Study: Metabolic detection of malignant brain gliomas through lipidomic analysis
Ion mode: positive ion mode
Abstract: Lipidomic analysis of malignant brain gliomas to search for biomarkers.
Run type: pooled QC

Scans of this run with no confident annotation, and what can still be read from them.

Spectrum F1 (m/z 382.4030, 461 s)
56.0503  2 "C3H6N+"
57.0707  3 "C4H9+"
71.0863  3 "C5H11+"
74.0607  17 "C3H8NO+"
81.0706  1 "C6H9+"
85.1018  1 "C6H13+"
103.0757  2
340.3932  2 "C23H50N+"
382.4042  100 "C25H52NO+ (precursor)"
Call: [M+H]+ of C25H51NO; a weak lead is N-docosyl-N-methylacetamide, CCCCCCCCCCCCCCCCCCCCCCN(C)C(C)=O or something close to it. Class: Carboxylic acids and derivatives.
Structure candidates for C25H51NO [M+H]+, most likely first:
N-docosyl-N-methylacetamide, CCCCCCCCCCCCCCCCCCCCCCN(C)C(C)=O (0.69)
none of these (0.31)

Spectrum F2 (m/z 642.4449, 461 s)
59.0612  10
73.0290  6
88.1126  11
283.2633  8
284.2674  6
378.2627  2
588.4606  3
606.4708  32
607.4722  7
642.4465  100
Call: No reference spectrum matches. Formula: undetermined. Precursor loses HCl to 606.4708. Small ions: 88.1126 C5H14N+, 73.0290 C3H5O2+, 59.0612 C2H7N2+.

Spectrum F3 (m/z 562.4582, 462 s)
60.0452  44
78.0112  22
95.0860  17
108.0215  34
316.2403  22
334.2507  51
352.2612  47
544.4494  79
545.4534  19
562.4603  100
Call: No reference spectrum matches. Tentative formulas, best first: C33H60N3O4+ (97% of fragment height); C31H65NO5P+ (92% of fragment height). The first would be C33H59N3O4 as [M+H]+. Assuming C33H60N3O4+: peaks explained: 544.4494 C33H58N3O3+, 352.2612 C19H34N3O3+, 334.2507 C19H32N3O2+, 316.2403 C19H30N3O+, 95.0860 C7H11+, 60.0452 C2H6NO+. Precursor loses H2O to 544.4494.

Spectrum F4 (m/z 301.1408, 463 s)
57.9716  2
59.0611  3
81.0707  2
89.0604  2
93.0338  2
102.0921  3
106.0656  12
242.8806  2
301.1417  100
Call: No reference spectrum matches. Tentative formulas, best first: C14H17N6O2+ (79% of fragment height). Small ions: 106.0656 C7H8N+, 89.0604 C4H9O2+, 81.0707 C6H9+, 59.0611 C2H7N2+.

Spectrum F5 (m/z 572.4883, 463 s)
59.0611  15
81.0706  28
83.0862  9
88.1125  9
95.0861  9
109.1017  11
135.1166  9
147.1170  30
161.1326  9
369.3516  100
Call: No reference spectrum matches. Formula: undetermined. Small ions: 161.1326 C12H17+, 147.1170 C11H15+, 109.1017 C8H13+, 95.0861 C7H11+, 88.1125 C5H14N+, 83.0862 C6H11+, 81.0706 C6H9+, 59.0611 C2H7N2+.

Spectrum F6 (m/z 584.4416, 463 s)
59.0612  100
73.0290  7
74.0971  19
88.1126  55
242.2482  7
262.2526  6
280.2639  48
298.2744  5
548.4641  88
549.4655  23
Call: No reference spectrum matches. Formula: undetermined. Small ions: 88.1126 C5H14N+, 74.0971 C4H12N+, 73.0290 C3H5O2+, 59.0612 C2H7N2+.

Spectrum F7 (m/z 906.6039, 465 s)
67.0549  13 "C5H7+"
71.0863  12 "C5H11+"
79.0549  10 "C6H7+"
81.0706  18 "C6H9+"
86.0969  9
93.0704  16 "C7H9+"
95.0861  18 "C7H11+"
184.0736  18 "C5H15NO4P+"
629.5498  100 "C41H73O4+"
630.5536  27
Call: A weak lead: PI 38:3, C47H85O13P, [M+NH4]+.

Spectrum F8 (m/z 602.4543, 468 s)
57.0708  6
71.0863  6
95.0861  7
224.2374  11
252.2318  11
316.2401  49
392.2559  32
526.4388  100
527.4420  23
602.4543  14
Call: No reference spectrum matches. Formula: undetermined. Small ions: 95.0861 C7H11+, 71.0863 C5H11+, 57.0708 C4H9+.

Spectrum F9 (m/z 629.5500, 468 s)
57.0707  21 "C4H9+"
67.0550  24 "C5H7+"
71.0863  19 "C5H11+"
79.0550  15 "C6H7+"
81.0705  32 "C6H9+"
85.1018  13 "C6H13+"
93.0704  26 "C7H9+"
95.0860  32 "C7H11+"
107.0860  15 "C8H11+"
629.5505  100 "C41H73O4+ (precursor)"
Call: Tentative composition C41H73O4+.

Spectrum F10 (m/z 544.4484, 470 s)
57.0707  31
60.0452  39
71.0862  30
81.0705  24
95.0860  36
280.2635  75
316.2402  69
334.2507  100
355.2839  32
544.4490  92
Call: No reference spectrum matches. Tentative formulas, best first: C31H63NO4P+ (93% of fragment height); C33H58N3O3+ (93% of fragment height). The first would be C31H62NO4P as [M+H]+. Assuming C31H63NO4P+: peaks explained: 334.2507 C17H37NO3P+, 280.2635 C18H34NO+, 95.0860 C7H11+, 81.0705 C6H9+, 71.0862 C5H11+, 60.0452 C2H6NO+, 57.0707 C4H9+.

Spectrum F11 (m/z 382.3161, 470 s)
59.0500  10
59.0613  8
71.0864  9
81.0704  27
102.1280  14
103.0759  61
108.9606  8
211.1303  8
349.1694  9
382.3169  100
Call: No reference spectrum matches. Tentative formulas, best first: C20H40N5O2+ (62% of fragment height). Small ions: 102.1280 C6H16N+, 81.0704 C6H9+, 71.0864 C5H11+, 59.0613 C2H7N2+, 59.0500 C3H7O+.

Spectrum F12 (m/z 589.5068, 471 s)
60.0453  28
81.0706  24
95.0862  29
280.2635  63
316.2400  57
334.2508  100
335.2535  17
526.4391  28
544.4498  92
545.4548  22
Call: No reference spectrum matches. Formula: undetermined. Precursor loses C2H7N to 544.4498. Small ions: 95.0862 C7H11+, 81.0706 C6H9+, 60.0453 C2H6NO+.

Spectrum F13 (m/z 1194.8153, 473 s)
107.0496  40 "C7H7O+ hydroxybenzyl"
163.1117  59 "C11H15O+"
219.1742  100 "C15H23O+ (*Cc1cc(C(C)(C)C)c(O)c(C(C)(C)C)c1)"
563.2272  58
619.2892  27
675.3519  32 "C40H51O9+"
731.4148  35 "C44H59O9+"
841.4144  19 "C49H61O12+"
897.4800  18 "C53H69O12+"
1194.8174  47 "C73H112NO12+ (precursor)"
Call: Likely Antioxidant 1010, CC(C)(C)c1cc(CCC(=O)OCC(COC(=O)CCc2cc(C(C)(C)C)c(O)c(C(C)(C)C)c2)(COC(=O)CCc2cc(C(C)(C)C)c(O)c(C(C)(C)C)c2)COC(=O)CCc2cc(C(C)(C)C)c(O)c(C(C)(C)C)c2)cc(C(C)(C)C)c1O (C73H108O12, [M+NH4]+).
Structure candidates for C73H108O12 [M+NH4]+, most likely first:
Antioxidant 1010, CC(C)(C)c1cc(CCC(=O)OCC(COC(=O)CCc2cc(C(C)(C)C)c(O)c(C(C)(C)C)c2)(COC(=O)CCc2cc(C(C)(C)C)c(O)c(C(C)(C)C)c2)COC(=O)CCc2cc(C(C)(C)C)c(O)c(C(C)(C)C)c2)cc(C(C)(C)C)c1O (0.83)
none of these (0.17)

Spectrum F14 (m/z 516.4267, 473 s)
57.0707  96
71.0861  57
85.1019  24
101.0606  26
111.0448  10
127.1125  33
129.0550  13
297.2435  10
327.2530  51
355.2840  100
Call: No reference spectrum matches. Tentative formulas, best first: C29H58NO6+ (81% of fragment height). Assuming C29H58NO6+: fragment formulas: 355.2840 C21H39O4+, 327.2530 C19H35O4+, 297.2435 C18H33O3+, 129.0550 C6H9O3+, 127.1125 C8H15O+, 111.0448 C6H7O2+, 101.0606 C5H9O2+, 85.1019 C6H13+, 71.0861 C5H11+, 57.0707 C4H9+.

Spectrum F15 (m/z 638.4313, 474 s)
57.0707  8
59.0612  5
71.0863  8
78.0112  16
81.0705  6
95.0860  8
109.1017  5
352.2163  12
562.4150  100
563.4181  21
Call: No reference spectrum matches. Formula: undetermined. Small ions: 95.0860 C7H11+, 81.0705 C6H9+, 71.0863 C5H11+, 59.0612 C2H7N2+, 57.0707 C4H9+.
